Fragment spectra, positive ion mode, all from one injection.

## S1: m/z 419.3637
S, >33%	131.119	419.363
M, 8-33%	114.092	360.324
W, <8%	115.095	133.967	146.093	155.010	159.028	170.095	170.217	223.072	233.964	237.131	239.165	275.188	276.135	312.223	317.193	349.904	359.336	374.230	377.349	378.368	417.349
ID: Ion C26H47N2O2+, likely [M+H]+ of C26H46N2O2; structure open. Class: Carboxylic acids and derivatives. Elutes at 6.6 min.
Fragment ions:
  114.092: C6H12NO+
  131.119: C6H15N2O+
  419.363: C26H47N2O2+ (precursor)

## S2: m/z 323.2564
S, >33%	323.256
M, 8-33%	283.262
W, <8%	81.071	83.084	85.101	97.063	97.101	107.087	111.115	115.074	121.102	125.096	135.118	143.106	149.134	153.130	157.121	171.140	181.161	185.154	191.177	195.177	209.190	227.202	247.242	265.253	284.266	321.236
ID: Tentative composition C18H36NaO3+. Elutes at 6.3 min.
Fragment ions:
  81.071: C6H9+
  85.101: C6H13+
  97.063: C4H10NaO+
  97.101: C7H13+
  121.102: C9H13+
  125.096: C8H13O+
  143.106: C8H15O2+
  157.121: C9H17O2+
  185.154: C11H21O2+
  209.190: C14H25O+
  247.242: C18H31+ loss of H5NaO3
  265.253: C18H33O+ loss of H3NaO2
  323.256: C18H36NaO3+ (precursor)

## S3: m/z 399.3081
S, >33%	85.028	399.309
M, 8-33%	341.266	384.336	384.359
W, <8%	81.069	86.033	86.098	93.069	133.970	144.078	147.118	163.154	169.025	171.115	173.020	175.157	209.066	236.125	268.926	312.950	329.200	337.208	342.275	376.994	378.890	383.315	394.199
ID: Ion C21H44NaO5+, likely [M+Na]+ of C21H44O5; structure open. Class: Organooxygen compounds. Another ion of the same compound would help confirm this. Elutes at 6.6 min.
Fragment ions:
  81.069: C6H9+
  85.028: C4H5O2+
  341.266: C18H38NaO4+ loss of C3H6O
  399.309: C21H44NaO5+ (precursor)

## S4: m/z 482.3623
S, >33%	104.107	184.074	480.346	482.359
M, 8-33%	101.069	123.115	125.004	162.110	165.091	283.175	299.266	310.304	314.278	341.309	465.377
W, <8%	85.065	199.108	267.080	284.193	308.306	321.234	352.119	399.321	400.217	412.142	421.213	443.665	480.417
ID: Ion formula C24H53NO6P+; adduct and structure open. A better scan would help confirm this. Elutes at 6.6 min.

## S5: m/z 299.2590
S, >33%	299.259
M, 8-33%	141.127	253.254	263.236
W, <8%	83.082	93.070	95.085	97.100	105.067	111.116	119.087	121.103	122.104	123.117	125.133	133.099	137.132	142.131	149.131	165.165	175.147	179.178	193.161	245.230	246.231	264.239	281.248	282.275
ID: Ion formula C18H35O3+; adduct and structure open. A better scan would help confirm this. Elutes at 6.5 min.

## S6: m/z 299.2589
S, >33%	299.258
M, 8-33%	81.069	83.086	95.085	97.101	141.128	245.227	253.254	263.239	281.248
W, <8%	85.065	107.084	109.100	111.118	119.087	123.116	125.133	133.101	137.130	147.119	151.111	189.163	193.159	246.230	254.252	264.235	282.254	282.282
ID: Ion C18H35O3+, likely [M+H]+ of C18H34O3; structure open. Elutes at 6.5 min.
Fragment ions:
  81.069: C6H9+
  83.086: C6H11+
  85.065: C5H9O+
  95.085: C7H11+
  97.101: C7H13+
  109.100: C8H13+
  123.116: C9H15+
  125.133: C9H17+
  133.101: C10H13+
  141.128: C9H17O+
  245.227: C18H29+ loss of 3 H2O
  253.254: C17H33O+ loss of CH2O2
  281.248: C18H33O2+ loss of H2O
  299.258: C18H35O3+ (precursor)
Ranked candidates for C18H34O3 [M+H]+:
  10-Oxooctadecanoic acid, CCCCCCCCC(=O)CCCCCCCCC(=O)O: 26%
  FA 18:1+1O, CCCCCCCCC1OC1CCCCCCCC(=O)O: 5%
  other: 69%

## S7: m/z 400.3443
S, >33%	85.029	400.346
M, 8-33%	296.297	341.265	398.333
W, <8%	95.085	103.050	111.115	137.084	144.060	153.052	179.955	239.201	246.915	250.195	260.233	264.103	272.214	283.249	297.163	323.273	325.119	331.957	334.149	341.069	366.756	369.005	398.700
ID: By mass alone: 103.050 C3H7N2O2+, 85.029 C4H5O2+. Elutes at 6.2 min.

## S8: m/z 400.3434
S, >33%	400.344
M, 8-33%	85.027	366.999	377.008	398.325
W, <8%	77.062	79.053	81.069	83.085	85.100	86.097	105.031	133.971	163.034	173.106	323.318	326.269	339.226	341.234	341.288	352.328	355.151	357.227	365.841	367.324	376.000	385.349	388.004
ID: Ion formula C23H46NO4+; adduct and structure open. A better scan would help confirm this. Elutes at 6.2 min.

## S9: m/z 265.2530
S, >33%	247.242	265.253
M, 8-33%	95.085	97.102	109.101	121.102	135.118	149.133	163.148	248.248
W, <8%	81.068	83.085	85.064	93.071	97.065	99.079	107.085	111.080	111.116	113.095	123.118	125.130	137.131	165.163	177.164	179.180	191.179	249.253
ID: Ion formula C18H33O+; adduct and structure open. Elutes at 6.3 min.
Fragment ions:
  83.085: C6H11+
  85.064: C5H9O+
  93.071: C7H9+
  95.085: C7H11+
  97.065: C6H9O+
  97.102: C7H13+
  107.085: C8H11+
  109.101: C8H13+
  111.080: C7H11O+
  113.095: C7H13O+
  121.102: C9H13+
  123.118: C9H15+
  149.133: C11H17+
  163.148: C12H19+
  165.163: C12H21+
  177.164: C13H21+ loss of C5H12O
  179.180: C13H23+ loss of C5H10O
  191.179: C14H23+ loss of C4H10O
  247.242: C18H31+ loss of H2O
  265.253: C18H33O+ (precursor)

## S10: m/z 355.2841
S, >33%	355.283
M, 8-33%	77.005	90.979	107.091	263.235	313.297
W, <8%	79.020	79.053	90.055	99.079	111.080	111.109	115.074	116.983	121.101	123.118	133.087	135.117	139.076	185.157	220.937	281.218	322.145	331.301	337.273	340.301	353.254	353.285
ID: Tentative composition C21H39O4+. Elutes at 6.7 min.

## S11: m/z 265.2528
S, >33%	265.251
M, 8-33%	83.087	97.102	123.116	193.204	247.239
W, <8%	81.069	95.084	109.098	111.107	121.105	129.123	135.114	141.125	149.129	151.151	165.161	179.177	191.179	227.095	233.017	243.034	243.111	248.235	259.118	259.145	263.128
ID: By mass alone: 123.116 C9H15+. Elutes at 6.3 min.

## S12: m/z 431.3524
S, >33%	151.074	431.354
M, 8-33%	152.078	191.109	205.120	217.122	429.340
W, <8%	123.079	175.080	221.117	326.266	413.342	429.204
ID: Tentative composition C28H47O3+. Elutes at 6.6 min.

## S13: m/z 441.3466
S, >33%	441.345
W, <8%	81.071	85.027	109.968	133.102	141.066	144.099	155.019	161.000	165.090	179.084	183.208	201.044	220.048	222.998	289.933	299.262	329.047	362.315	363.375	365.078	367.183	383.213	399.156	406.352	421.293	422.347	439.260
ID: Tentative composition C26H46N2NaO2+. Another ion of the same compound would help confirm this. Elutes at 6.6 min.

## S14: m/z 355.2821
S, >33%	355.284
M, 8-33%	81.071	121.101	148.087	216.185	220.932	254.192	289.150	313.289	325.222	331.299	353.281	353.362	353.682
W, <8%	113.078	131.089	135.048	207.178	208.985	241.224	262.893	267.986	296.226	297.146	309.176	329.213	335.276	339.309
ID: Ion formula C19H40NaO4+; adduct and structure open. Another ion of the same compound would help confirm this. Elutes at 6.6 min.

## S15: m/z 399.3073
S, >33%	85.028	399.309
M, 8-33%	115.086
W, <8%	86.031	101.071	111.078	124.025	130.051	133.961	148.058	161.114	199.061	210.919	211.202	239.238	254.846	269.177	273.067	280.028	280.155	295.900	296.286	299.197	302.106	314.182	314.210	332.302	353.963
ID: Tentative composition C21H44NaO5+. Another ion of the same compound would help confirm this. Elutes at 6.6 min.
Fragment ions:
  85.028: C4H5O2+
  111.078: C5H12NaO+
  399.309: C21H44NaO5+ (precursor)

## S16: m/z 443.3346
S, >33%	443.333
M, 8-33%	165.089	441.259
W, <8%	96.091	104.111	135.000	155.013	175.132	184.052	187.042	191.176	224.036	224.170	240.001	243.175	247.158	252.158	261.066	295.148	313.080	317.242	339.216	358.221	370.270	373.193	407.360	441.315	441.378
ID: Tentative composition C23H48NaO6+. Another ion of the same compound would help confirm this. Elutes at 6.5 min.

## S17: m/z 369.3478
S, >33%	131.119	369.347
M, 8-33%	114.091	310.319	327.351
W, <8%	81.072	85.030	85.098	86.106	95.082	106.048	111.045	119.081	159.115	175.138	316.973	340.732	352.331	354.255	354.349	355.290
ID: Ion formula C22H45N2O2+; adduct and structure open. A better scan would help confirm this. Elutes at 6.7 min.

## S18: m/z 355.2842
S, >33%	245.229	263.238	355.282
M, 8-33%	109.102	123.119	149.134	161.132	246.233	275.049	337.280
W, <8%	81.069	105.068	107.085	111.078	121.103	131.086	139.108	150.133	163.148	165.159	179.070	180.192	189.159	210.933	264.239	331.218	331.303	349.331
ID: By mass alone: 163.148 C12H19+, 131.086 C10H11+, 109.102 C8H13+, 107.085 C8H11+. Elutes at 6.7 min.

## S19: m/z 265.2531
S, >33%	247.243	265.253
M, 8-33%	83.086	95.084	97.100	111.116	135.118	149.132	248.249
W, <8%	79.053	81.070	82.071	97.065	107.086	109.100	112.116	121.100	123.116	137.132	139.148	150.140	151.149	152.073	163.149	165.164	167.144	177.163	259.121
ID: Ion formula C18H33O+; adduct and structure open. Elutes at 6.4 min.

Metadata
Source: Homo sapiens
Acquired on: impact
Preparation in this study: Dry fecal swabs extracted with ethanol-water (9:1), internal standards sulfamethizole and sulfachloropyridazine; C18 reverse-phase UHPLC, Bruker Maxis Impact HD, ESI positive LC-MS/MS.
Material: feces
Method: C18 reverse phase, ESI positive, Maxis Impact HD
Time: day 0
Extract: ethanol-water (9:1)
Clinical group: healthy
Title: Malawi Legume Study
